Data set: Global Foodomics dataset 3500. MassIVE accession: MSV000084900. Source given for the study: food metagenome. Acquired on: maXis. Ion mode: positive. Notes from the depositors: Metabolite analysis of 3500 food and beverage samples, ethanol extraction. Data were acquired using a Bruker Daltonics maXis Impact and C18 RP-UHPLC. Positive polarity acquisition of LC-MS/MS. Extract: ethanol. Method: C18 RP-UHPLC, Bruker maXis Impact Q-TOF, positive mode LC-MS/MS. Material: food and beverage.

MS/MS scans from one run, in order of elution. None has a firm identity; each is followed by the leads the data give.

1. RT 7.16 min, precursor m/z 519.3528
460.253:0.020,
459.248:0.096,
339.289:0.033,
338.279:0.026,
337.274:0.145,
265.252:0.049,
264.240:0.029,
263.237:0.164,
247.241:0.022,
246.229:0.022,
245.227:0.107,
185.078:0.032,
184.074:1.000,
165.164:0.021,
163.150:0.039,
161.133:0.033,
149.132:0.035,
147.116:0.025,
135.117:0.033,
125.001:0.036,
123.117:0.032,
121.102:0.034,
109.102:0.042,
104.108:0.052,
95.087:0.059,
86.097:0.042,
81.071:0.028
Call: Small ions: 104.108 C5H14NO+, 95.087 C7H11+. No formula scored well. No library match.

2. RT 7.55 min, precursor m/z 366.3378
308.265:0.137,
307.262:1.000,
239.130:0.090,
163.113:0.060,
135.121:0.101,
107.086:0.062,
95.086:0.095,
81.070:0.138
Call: Small ions: 163.113 C11H15O+, 107.086 C8H11+, 95.086 C7H11+, 81.070 C6H9+. No formula scored well. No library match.

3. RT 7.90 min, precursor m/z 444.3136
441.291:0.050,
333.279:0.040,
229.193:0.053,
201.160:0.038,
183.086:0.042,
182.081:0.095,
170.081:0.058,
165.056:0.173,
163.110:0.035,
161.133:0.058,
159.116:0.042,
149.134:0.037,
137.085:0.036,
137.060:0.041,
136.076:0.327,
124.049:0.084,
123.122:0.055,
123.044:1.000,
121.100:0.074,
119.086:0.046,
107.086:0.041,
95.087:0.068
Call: Small ions: 161.133 C12H17+, 136.076 C8H10NO+. Possible markers: 136.076 (tyrosine immonium). No formula scored well. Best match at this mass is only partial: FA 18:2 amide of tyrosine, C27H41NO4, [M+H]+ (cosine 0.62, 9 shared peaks). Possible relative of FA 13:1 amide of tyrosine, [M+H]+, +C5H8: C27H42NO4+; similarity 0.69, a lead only.
